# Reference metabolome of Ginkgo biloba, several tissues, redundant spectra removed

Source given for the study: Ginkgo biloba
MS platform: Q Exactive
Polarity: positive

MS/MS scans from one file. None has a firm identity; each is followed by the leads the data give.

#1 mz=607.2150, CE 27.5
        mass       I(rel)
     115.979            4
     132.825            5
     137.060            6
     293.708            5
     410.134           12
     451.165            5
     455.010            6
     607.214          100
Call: Tentative composition C31H36NaO11+.

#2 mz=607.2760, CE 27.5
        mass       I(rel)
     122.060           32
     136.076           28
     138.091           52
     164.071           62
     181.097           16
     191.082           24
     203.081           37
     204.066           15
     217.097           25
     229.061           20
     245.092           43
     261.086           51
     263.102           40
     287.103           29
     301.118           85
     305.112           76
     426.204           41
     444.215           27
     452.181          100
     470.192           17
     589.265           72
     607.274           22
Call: Ion C32H39N4O8+, likely [M+H]+ of C32H38N4O8; structure open. Confidence 0.81.

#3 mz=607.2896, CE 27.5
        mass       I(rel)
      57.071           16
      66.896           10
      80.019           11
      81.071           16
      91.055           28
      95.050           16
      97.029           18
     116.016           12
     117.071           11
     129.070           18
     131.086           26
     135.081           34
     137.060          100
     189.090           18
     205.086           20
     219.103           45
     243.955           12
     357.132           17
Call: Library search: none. No formula scored well. Fragments with one fitting formula: 135.081 C9H11O+, 131.086 C10H11+, 129.070 C10H9+, 97.029 C5H5O2+.

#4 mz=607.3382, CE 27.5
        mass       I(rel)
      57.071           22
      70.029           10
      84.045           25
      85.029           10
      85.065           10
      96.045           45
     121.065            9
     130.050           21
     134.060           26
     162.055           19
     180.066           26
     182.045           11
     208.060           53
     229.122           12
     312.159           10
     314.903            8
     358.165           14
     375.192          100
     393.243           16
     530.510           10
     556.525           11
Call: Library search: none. Candidate ion formulas, none certain: C35H47N2O7+ (score 0.20, explains 87%). Fragments with one fitting formula: 134.060 C8H8NO+, 130.050 C5H8NO3+, 121.065 C8H9O+, 96.045 C5H6NO+, 85.065 C5H9O+, 85.029 C4H5O2+, 84.045 C4H6NO+, 70.029 C3H4NO+.

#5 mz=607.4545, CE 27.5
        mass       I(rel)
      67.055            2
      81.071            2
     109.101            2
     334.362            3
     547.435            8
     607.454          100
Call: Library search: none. No formula scored well. Neutral losses: C2H4O2 to 547.435. Fragments with one fitting formula: 109.101 C8H13+.

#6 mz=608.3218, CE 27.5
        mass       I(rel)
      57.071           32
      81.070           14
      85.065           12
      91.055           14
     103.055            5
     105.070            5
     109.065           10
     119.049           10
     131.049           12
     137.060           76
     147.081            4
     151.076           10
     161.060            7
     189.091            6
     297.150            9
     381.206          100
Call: Tentative composition C35H46NO8+. Confidence 0.61.

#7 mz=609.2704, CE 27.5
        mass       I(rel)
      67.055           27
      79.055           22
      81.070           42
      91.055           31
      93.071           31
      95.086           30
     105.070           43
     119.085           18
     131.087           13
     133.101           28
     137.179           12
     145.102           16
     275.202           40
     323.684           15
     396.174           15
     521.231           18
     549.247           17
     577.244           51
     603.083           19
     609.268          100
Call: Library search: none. No formula scored well. Neutral losses: CH4O to 577.244. Fragments with one fitting formula: 145.102 C11H13+, 133.101 C10H13+, 119.085 C9H11+, 105.070 C8H9+, 95.086 C7H11+, 81.070 C6H9+, 79.055 C6H7+.

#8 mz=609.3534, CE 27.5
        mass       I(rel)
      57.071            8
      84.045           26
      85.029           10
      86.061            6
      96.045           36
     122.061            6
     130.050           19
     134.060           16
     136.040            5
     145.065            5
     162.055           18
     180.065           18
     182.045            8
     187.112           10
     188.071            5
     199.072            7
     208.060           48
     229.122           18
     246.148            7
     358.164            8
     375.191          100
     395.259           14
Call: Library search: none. Candidate ion formulas, none certain: C35H49N2O7+ (score 0.47, explains 90%). Fragments with one fitting formula: 130.050 C5H8NO3+, 122.061 C7H8NO+, 96.045 C5H6NO+, 85.029 C4H5O2+, 84.045 C4H6NO+.

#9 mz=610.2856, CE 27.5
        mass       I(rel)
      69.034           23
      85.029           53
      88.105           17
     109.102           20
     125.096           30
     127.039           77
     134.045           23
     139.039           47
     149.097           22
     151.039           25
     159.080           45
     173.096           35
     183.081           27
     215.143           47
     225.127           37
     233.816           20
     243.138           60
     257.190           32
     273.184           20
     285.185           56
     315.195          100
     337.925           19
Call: Tentative composition C30H44NO12+. Confidence 0.59.

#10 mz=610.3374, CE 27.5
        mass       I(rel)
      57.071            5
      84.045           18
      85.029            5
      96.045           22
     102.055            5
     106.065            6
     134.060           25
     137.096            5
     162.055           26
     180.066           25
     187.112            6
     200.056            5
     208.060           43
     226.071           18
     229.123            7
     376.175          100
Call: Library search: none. Candidate ion formulas, none certain: C35H48NO8+ (score 0.75, explains 94%). Fragments with one fitting formula: 106.065 C7H8N+, 96.045 C5H6NO+, 85.029 C4H5O2+, 84.045 C4H6NO+.

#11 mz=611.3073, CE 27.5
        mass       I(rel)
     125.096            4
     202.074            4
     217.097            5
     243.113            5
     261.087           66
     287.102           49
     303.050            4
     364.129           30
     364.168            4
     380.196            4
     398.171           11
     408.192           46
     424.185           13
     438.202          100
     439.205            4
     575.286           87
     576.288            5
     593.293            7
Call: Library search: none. Candidate ion formulas, none certain: C32H43N4O8+ (score 0.30, explains 89%). Neutral losses: 2 H2O to 575.286.

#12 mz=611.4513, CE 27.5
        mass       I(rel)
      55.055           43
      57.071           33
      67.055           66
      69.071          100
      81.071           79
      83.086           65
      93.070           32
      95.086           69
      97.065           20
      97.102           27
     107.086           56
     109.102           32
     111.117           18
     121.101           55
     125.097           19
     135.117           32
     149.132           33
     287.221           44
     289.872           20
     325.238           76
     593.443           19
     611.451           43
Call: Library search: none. No formula scored well. Neutral losses: H2O to 593.443. Fragments with one fitting formula: 149.132 C11H17+, 135.117 C10H15+, 121.101 C9H13+, 109.102 C8H13+, 107.086 C8H11+, 95.086 C7H11+, 93.070 C7H9+, 83.086 C6H11+.

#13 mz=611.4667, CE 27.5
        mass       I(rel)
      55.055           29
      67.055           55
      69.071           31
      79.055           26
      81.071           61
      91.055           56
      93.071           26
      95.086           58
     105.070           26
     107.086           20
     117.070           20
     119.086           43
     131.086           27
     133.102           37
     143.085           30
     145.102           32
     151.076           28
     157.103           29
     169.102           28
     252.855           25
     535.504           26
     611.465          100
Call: Tentative composition C39H63O5+. Confidence 0.65.

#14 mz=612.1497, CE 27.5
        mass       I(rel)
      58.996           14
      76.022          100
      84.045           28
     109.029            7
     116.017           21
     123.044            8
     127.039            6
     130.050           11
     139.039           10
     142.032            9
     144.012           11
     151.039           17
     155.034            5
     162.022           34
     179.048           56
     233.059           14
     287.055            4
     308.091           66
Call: Peaks explained: 308.091 C10H18N3O6S+, 162.022 C5H8NO3S+, 84.045 C4H6NO+, 76.022 C2H6NS+. Tentative composition C25H30N3O13S+. Confidence 0.61.
Structure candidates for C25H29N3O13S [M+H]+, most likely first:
NC(CCC(=O)NC(CSC1c2c(O)cc(O)cc2OC(c2cc(O)c(O)c(O)c2)C1O)C(=O)NCC(=O)O)C(=O)O 14%
not listed 86%

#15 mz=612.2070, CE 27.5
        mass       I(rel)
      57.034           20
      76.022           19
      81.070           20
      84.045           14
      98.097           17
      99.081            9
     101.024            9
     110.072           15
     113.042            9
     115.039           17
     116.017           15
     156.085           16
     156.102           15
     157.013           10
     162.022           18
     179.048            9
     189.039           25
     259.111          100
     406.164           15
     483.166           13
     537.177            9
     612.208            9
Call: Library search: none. No formula scored well. Neutral losses: C5H7NO3 to 483.166. Fragments with one fitting formula: 157.013 C6H5O5+, 156.102 C8H14NO2+, 115.039 C5H7O3+, 110.072 C5H8N3+, 101.024 C4H5O3+, 98.097 C6H12N+, 84.045 C4H6NO+, 81.070 C6H9+.

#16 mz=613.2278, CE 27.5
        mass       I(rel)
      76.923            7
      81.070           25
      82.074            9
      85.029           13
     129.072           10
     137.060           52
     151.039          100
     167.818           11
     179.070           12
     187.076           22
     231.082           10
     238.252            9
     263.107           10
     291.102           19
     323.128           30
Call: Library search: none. No formula scored well. Fragments with one fitting formula: 137.060 C8H9O2+, 85.029 C4H5O2+, 81.070 C6H9+.

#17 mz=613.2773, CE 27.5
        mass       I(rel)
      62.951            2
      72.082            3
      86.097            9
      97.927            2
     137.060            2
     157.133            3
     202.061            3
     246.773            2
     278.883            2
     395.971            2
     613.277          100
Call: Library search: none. No formula scored well. Fragments with one fitting formula: 157.133 C8H17N2O+, 137.060 C8H9O2+, 86.097 C5H12N+.

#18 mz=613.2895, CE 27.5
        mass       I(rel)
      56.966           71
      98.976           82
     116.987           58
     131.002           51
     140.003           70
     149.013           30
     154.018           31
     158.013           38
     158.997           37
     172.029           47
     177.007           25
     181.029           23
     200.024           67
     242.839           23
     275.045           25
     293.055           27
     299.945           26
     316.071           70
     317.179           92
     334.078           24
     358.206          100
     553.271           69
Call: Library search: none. No formula scored well. Neutral losses: C2H4O2 to 553.271.

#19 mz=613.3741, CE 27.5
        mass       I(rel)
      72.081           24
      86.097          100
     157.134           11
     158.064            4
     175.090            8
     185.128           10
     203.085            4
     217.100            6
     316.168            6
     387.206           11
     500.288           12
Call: Tentative composition C29H53N6O6S+. Confidence 0.58.

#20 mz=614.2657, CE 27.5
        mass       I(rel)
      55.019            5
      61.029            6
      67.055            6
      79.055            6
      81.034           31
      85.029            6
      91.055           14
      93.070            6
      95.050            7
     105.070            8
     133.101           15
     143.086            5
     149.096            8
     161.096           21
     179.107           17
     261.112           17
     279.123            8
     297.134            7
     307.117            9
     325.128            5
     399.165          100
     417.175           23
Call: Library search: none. No formula scored well. Fragments with one fitting formula: 161.096 C11H13O+, 149.096 C10H13O+, 133.101 C10H13+, 105.070 C8H9+, 95.050 C6H7O+, 93.070 C7H9+, 91.055 C7H7+, 85.029 C4H5O2+.

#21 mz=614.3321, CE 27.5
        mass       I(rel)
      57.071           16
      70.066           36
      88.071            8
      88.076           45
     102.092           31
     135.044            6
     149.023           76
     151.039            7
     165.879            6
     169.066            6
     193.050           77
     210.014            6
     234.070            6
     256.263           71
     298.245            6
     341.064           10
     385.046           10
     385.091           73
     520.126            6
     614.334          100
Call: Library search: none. No formula scored well. Fragments with one fitting formula: 102.092 C5H12NO+, 88.076 C4H10NO+.

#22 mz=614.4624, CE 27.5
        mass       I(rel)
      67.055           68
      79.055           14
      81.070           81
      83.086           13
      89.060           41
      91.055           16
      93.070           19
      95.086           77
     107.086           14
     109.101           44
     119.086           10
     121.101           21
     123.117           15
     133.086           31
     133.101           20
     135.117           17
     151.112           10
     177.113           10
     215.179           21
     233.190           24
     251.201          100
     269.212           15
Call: Assigned ions: 251.201 C16H27O2+, 95.086 C7H11+, 81.070 C6H9+, 67.055 C5H7+. Tentative composition C34H64NO8+. Confidence 0.82.
